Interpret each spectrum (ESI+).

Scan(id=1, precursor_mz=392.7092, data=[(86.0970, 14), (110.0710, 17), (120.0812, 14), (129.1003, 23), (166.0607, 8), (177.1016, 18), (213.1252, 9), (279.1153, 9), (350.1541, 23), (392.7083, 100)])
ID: Fragments with one fitting formula: 120.0812 C8H10N+, 86.0970 C5H12N+. Possible markers: 120.0812 (phenylalanine immonium), 86.0970 (leucine or isoleucine immonium). It comes off at 141 s.

Scan(id=2, precursor_mz=358.1432, data=[(86.0965, 6, "C5H12N+"), (116.0705, 100, "C5H10NO2+"), (160.0418, 10, "C6H10NO2S+ (loss of C9H14N2O3)"), (167.0825, 33, "C8H11N2O2+ (loss of C7H13NO3S)"), (215.0837, 6, "C9H15N2O2S+ (loss of C6H9NO3)"), (243.0804, 6, "C10H15N2O3S+ (loss of C5H9NO2)"), (265.2525, 6), (339.2053, 8), (340.1857, 8), (358.1396, 10, "C15H24N3O5S+ precursor")])
ID: Likely formula C15H23N3O5S ([M+H]+, ion C15H24N3O5S+). This scan alone may not settle the call. It comes off at 141 s.
Candidates, with the chance of each: CSCCC(NC(=O)C1CCC(=O)N1)C(=O)N1CCCC1C(=O)O as [M+H]+ (in silico), p=0.17; Glu-Met-Pro, CSCCC(NC(=O)C(N)CCC(=O)O)C(=O)N1CCCC1C(=O)O as [M+H-H2O]+, p=0.04; something else, p=0.79

Scan(id=3, precursor_mz=429.2722, data=[(86.0958, 12, "C5H12N+"), (116.0699, 22, "C5H10NO2+"), (150.0781, 23), (195.1485, 13, "C11H19N2O+"), (217.1185, 30, "C9H17N2O4+"), (295.1192, 22), (314.2084, 14, "C15H28N3O4+ (loss of C5H9NO2)"), (316.1497, 10, "C13H22N3O6+ (loss of C7H15N)"), (427.2594, 13), (429.2720, 100, "C20H37N4O6+ precursor")])
ID: Likely formula C20H36N4O6 ([M+H]+, ion C20H37N4O6+). This scan alone may not settle the call. It comes off at 132 s.

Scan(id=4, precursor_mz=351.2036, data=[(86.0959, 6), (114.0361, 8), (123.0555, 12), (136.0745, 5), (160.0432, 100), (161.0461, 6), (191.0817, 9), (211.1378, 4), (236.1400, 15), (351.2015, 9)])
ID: Ion formula probably C17H27N4O4+. This scan alone may not settle the call. Much of the strong signal is not assigned to this ion. It comes off at 145 s.

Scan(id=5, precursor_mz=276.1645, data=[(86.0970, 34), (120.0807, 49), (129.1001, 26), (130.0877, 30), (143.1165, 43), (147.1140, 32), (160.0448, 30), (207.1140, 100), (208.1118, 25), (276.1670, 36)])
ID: Fragments with one fitting formula: 130.0877 C6H12NO2+, 86.0970 C5H12N+. Possible markers: 86.0970 (leucine or isoleucine immonium). It comes off at 137 s.

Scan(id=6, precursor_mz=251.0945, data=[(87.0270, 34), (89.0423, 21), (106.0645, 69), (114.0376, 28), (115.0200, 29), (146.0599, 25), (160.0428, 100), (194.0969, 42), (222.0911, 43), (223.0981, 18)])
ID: Neutral losses: CO to 223.0981, C6H10O5 to 89.0423. Ranked ion formulas (unconfirmed): C11H15N4OS+ (70% of fragment height). It comes off at 146 s.

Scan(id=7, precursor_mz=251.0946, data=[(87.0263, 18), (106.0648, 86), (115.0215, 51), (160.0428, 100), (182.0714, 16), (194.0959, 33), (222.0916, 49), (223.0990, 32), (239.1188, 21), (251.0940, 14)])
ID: Neutral losses: CO to 223.0990. It comes off at 145 s.

Scan(id=8, precursor_mz=328.2229, data=[(84.0812, 24, "C5H10N+"), (86.0961, 15, "C5H12N+"), (116.0703, 27, "C5H10NO2+"), (147.0759, 37, "C5H11N2O3+ (loss of C11H19NO)"), (175.0786, 13), (213.1583, 46, "C11H21N2O2+ (loss of C5H9NO2)"), (214.1666, 17), (215.1394, 36, "C10H19N2O3+ (loss of C6H11NO)"), (326.1576, 13), (328.2234, 100, "C16H30N3O4+ precursor")])
ID: Ion formula probably C16H30N3O4+. It comes off at 140 s.
Candidates for C16H29N3O4 [M+H]+, with the chance of each: Leu-Val-Pro, CC(C)CC(N)C(=O)NC(C(=O)N1CCCC1C(=O)O)C(C)C, p=0.14; Ile-Val-Pro, CCC(C)C(N)C(=O)NC(C(=O)N1CCCC1C(=O)O)C(C)C, p=0.08; Val-Leu-Pro, CC(C)CC(NC(=O)C(N)C(C)C)C(=O)N1CCCC1C(=O)O, p=0.05; CNCCOCC(=O)NC(C(=O)N1CCCC1C=O)C(C)(C)C, p=0.03; something else, p=0.70

Scan(id=9, precursor_mz=358.1435, data=[(84.0444, 5, "C4H6NO+"), (116.0707, 100, "C5H10NO2+"), (117.0753, 8), (120.0826, 6, "C5H14NS+"), (167.0824, 25, "C8H11N2O2+ (loss of C7H13NO3S)"), (191.1226, 5, "C8H19N2OS+ (loss of C7H5NO4)"), (229.1609, 5), (265.2515, 5), (356.2155, 10), (358.1391, 6, "C15H24N3O5S+ precursor")])
ID: Likely formula C15H23N3O5S ([M+H]+, ion C15H24N3O5S+). This scan alone may not settle the call. It comes off at 142 s.
Candidates, with the chance of each: CSCCC(NC(=O)C1CCC(=O)N1)C(=O)N1CCCC1C(=O)O as [M+H]+ (in silico), p=0.17; Glu-Met-Pro, CSCCC(NC(=O)C(N)CCC(=O)O)C(=O)N1CCCC1C(=O)O as [M+H-H2O]+, p=0.04; something else, p=0.79

Scan(id=10, precursor_mz=482.2976, data=[(86.0959, 13, "C5H12N+"), (120.0817, 7, "C8H10N+"), (139.0858, 12, "C7H11N2O+"), (155.0826, 15, "C7H11N2O2+"), (183.1500, 18, "C10H19N2O+"), (213.1206, 7, "C5H17N4O5+"), (339.2400, 23), (367.2321, 12, "C18H31N4O4+ (loss of C5H9NO2)"), (480.2311, 10), (482.2969, 100, "C23H40N5O6+ precursor")])
ID: Likely formula C23H39N5O6 ([M+H]+, ion C23H40N5O6+). Class: Polypeptides. This scan alone may not settle the call. It comes off at 148 s.

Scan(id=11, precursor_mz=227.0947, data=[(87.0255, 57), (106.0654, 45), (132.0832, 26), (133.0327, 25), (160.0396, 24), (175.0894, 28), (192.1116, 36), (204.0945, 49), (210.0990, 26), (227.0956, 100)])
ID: Fragments with one fitting formula: 106.0654 C7H8N+. It comes off at 131 s.

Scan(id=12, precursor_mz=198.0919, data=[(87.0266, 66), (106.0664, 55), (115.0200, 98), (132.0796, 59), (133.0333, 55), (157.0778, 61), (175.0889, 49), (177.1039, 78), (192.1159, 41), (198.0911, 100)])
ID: Unknown. It comes off at 139 s.

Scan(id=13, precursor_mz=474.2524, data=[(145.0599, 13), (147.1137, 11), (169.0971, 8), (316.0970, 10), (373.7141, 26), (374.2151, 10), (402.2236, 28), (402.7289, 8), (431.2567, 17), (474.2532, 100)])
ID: Unknown. It comes off at 131 s.

Scan(id=14, precursor_mz=439.1651, data=[(86.0959, 22, "C5H12N+"), (102.0570, 20), (128.0541, 44, "C6H10NS+"), (160.0456, 23), (174.0590, 42, "C7H12NO2S+"), (177.1041, 40, "C7H17N2OS+"), (191.0874, 49, "C12H15S+"), (213.1229, 33, "C10H17N2O3+"), (324.1407, 66), (395.1765, 100, "C18H27N4O4S+ (loss of CO2)")])
ID: Likely formula C19H26N4O6S ([M+H]+, ion C19H27N4O6S+). This scan alone may not settle the call. It comes off at 136 s.

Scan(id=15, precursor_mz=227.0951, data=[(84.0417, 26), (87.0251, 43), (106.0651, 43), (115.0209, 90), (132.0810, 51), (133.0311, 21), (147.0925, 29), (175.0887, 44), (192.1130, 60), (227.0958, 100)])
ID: Fragments with one fitting formula: 132.0810 C9H10N+. It comes off at 137 s.

Scan(id=16, precursor_mz=439.1644, data=[(106.0655, 24, "C7H8N+"), (151.0856, 16, "C8H11N2O+"), (174.0571, 66, "C7H12NO2S+"), (177.1036, 43), (189.0692, 15), (191.0850, 55), (307.1072, 14), (324.1371, 64), (395.1747, 100, "C18H27N4O4S+ (loss of CO2)"), (437.1928, 14)])
ID: Likely formula C19H26N4O6S ([M+H]+, ion C19H27N4O6S+). It comes off at 135 s.

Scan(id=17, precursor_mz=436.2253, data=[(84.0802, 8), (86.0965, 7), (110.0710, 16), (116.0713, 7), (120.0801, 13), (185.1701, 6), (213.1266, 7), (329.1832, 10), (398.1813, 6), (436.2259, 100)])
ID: Fragments with one fitting formula: 116.0713 C5H10NO2+, 86.0965 C5H12N+, 84.0802 C5H10N+. Possible markers: 86.0965 (leucine or isoleucine immonium), 84.0802 (lysine or pipecolate immonium). It comes off at 148 s.

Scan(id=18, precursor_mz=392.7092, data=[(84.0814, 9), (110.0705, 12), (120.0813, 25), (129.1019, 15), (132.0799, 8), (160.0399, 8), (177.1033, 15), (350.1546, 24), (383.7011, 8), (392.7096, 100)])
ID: Fragments with one fitting formula: 120.0813 C8H10N+, 84.0814 C5H10N+. Possible markers: 120.0813 (phenylalanine immonium), 84.0814 (lysine or pipecolate immonium). It comes off at 142 s.

Scan(id=19, precursor_mz=350.1174, data=[(106.0654, 100, "C7H8N+"), (116.0685, 12), (132.1027, 11, "C6H14NO2+"), (136.0776, 17, "C5H14NOS+"), (160.0431, 41, "C6H10NO2S+ (loss of C10H10N2O2)"), (174.0547, 29, "C10H8NO2+ (loss of C6H12N2O2S)"), (192.0477, 23, "C10H10NOS+ (loss of C6H10N2O3)"), (277.1541, 14), (340.6797, 11), (350.1203, 54, "C16H20N3O4S+ precursor")])
ID: Likely Ampicillin, CC1(C)SC2C(NC(=O)C(N)c3ccccc3)C(=O)N2C1C(=O)O or a close isomer (C16H19N3O4S, [M+H]+). It comes off at 131 s.
Candidates for C16H19N3O4S [M+H]+, with the chance of each: Ampicillin, CC1(C)SC2C(NC(=O)C(N)c3ccccc3)C(=O)N2C1C(=O)O, p=0.77; CC1(C)SC(=O)C(NC(=O)C(N)c2ccccc2)=CNC1C(=O)O, p=0.08; something else, p=0.15

Scan(id=20, precursor_mz=526.3238, data=[(195.1489, 14, "C11H19N2O+"), (211.1427, 8, "C11H19N2O2+"), (213.1244, 15, "C10H17N2O3+"), (216.0869, 12), (217.1206, 70), (314.1714, 100, "C14H24N3O5+"), (315.1746, 14), (393.1564, 15), (408.1944, 11), (526.3243, 97, "C25H44N5O7+ precursor")])
ID: Likely formula C25H43N5O7 ([M+H]+, ion C25H44N5O7+). Class: Polypeptides. This scan alone may not settle the call. It comes off at 139 s.
Candidates for C25H43N5O7 [M+H]+, with the chance of each: CCC(C)C(NC(=O)C(N)C(C)C)C(=O)N1CCCC1C(=O)N1CCCC1C(=O)NC(C(=O)O)C(C)O (in silico), p=0.09; CC(C)CC(NC(=O)C(N)C(C)C)C(=O)N1CCCC1C(=O)N1CCCC1C(=O)NC(C(=O)O)C(C)O (in silico), p=0.06; something else, p=0.85

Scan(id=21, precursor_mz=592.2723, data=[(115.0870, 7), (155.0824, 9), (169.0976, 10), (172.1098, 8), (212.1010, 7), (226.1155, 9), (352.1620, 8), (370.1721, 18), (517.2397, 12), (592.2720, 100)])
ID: Neutral losses: C2H5NO2 to 517.2397. Fragments with one fitting formula: 115.0870 C5H11N2O+. It comes off at 132 s.

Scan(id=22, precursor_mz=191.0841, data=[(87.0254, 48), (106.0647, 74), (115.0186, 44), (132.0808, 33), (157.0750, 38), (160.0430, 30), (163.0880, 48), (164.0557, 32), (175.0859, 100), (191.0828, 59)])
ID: Neutral losses: CO to 163.0880, CH5N to 160.0430. It comes off at 131 s.

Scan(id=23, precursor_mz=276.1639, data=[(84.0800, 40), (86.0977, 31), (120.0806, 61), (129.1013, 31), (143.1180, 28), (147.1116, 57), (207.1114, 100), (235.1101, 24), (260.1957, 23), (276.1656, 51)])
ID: Fragments with one fitting formula: 147.1116 C6H15N2O2+, 86.0977 C5H12N+, 84.0800 C5H10N+. Possible markers: 86.0977 (leucine or isoleucine immonium), 84.0800 (lysine or pipecolate immonium). It comes off at 139 s.

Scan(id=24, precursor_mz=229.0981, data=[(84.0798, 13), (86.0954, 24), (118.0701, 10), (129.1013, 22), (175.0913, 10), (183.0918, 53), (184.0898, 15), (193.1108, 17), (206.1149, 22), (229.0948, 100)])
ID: Composition C13H13N2O2+; not identified further. This scan alone may not settle the call. It comes off at 136 s.

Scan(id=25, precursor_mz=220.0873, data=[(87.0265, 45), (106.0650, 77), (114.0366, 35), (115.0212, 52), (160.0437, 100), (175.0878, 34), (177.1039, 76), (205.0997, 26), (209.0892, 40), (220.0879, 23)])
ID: Unassigned. It comes off at 132 s.

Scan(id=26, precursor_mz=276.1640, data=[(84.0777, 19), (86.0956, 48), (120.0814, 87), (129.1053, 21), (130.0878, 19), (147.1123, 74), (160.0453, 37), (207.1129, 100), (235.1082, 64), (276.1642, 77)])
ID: Fragments with one fitting formula: 130.0878 C6H12NO2+, 86.0956 C5H12N+. Possible markers: 86.0956 (leucine or isoleucine immonium). It comes off at 132 s.

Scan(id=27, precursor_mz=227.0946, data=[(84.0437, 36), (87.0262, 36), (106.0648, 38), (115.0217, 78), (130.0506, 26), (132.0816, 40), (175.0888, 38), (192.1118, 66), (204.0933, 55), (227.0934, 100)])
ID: No annotation. It comes off at 137 s.

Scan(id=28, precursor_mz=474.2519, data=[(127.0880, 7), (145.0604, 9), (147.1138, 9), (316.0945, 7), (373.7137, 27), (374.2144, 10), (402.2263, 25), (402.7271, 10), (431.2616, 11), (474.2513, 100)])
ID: Fragments with one fitting formula: 127.0880 C6H11N2O+. It comes off at 132 s.

Scan(id=29, precursor_mz=439.1649, data=[(106.0637, 27, "C7H8N+"), (128.0518, 17, "C6H10NS+"), (174.0590, 64, "C7H12NO2S+"), (177.1030, 18, "C10H13N2O+"), (191.0853, 65), (307.1111, 21, "C15H19N2O3S+ (loss of C4H8N2O3)"), (324.1380, 66, "C15H22N3O3S+ (loss of C4H5NO3)"), (395.1717, 100, "C18H27N4O4S+ (loss of CO2)"), (396.1774, 14), (439.1633, 16, "C19H27N4O6S+ precursor")])
ID: Likely formula C19H26N4O6S ([M+H]+, ion C19H27N4O6S+). It comes off at 133 s.

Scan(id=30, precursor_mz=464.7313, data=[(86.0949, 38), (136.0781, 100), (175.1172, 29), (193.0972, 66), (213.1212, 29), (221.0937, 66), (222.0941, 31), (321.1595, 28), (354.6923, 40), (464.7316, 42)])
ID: Fragments with one fitting formula: 86.0949 C5H12N+. Possible markers: 86.0949 (leucine or isoleucine immonium). It comes off at 146 s.

Scan(id=31, precursor_mz=328.2230, data=[(86.0954, 50, "C5H12N+"), (110.0705, 12, "C5H8N3+"), (116.0702, 26, "C5H10NO2+"), (120.0802, 14, "C8H10N+"), (136.0758, 12, "C8H10NO+ (loss of C8H20N2O3)"), (213.1593, 52, "C11H21N2O2+ (loss of C5H9NO2)"), (215.1413, 28), (229.1504, 15), (326.1737, 20), (328.2225, 100, "C16H30N3O4+ precursor")])
ID: Ion formula probably C16H30N3O4+. It comes off at 139 s.
Candidates for C16H29N3O4 [M+H]+, with the chance of each: Ile-Val-Pro, CCC(C)C(N)C(=O)NC(C(=O)N1CCCC1C(=O)O)C(C)C, p=0.15; Leu-Val-Pro, CC(C)CC(N)C(=O)NC(C(=O)N1CCCC1C(=O)O)C(C)C, p=0.13; Val-Leu-Pro, CC(C)CC(NC(=O)C(N)C(C)C)C(=O)N1CCCC1C(=O)O, p=0.06; Val-Ile-Pro, CCC(C)C(NC(=O)C(N)C(C)C)C(=O)N1CCCC1C(=O)O, p=0.04; something else, p=0.62

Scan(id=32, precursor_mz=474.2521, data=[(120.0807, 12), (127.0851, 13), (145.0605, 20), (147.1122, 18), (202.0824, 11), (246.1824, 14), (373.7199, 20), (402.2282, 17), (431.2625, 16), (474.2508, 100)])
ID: No confident match or formula. It comes off at 130 s.

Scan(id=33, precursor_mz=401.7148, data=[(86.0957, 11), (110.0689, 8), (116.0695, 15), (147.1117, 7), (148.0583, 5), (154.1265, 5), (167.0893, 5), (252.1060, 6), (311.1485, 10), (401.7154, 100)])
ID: Fragments with one fitting formula: 116.0695 C5H10NO2+, 86.0957 C5H12N+. Possible markers: 86.0957 (leucine or isoleucine immonium). It comes off at 144 s.

Scan(id=34, precursor_mz=350.1170, data=[(106.0652, 100, "C7H8N+"), (114.0023, 27, "C4H4NOS+"), (136.0754, 27, "C8H10NO+"), (160.0424, 45, "C6H10NO2S+ (loss of C10H10N2O2)"), (164.0540, 29, "C9H10NS+ (loss of C7H10N2O4)"), (174.0544, 51, "C10H8NO2+ (loss of C6H12N2O2S)"), (192.0471, 65, "C10H10NOS+ (loss of C6H10N2O3)"), (233.0365, 25, "C11H9N2O2S+ (loss of C5H11NO2)"), (333.0909, 32, "C16H17N2O4S+ (loss of NH3)"), (350.1173, 73, "C16H20N3O4S+ precursor")])
ID: Likely Ampicillin, CC1(C)SC2C(NC(=O)C(N)c3ccccc3)C(=O)N2C1C(=O)O or a close isomer (C16H19N3O4S, [M+H]+). It comes off at 133 s.
Candidates for C16H19N3O4S [M+H]+, with the chance of each: Ampicillin, CC1(C)SC2C(NC(=O)C(N)c3ccccc3)C(=O)N2C1C(=O)O, p=0.77; CC1(C)SC(=O)C(NC(=O)C(N)c2ccccc2)=CNC1C(=O)O, p=0.06; CC1(C)SC(C2NC(=O)C(c3ccccc3)NC2=O)NC1C(=O)O, p=0.04; CC1(C(=O)O)CSC2C(NC(=O)C(N)c3ccccc3)C(=O)N2C1, p=0.03; something else, p=0.10

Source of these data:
Species: Mus musculus
Acquired on: maXis
Preparation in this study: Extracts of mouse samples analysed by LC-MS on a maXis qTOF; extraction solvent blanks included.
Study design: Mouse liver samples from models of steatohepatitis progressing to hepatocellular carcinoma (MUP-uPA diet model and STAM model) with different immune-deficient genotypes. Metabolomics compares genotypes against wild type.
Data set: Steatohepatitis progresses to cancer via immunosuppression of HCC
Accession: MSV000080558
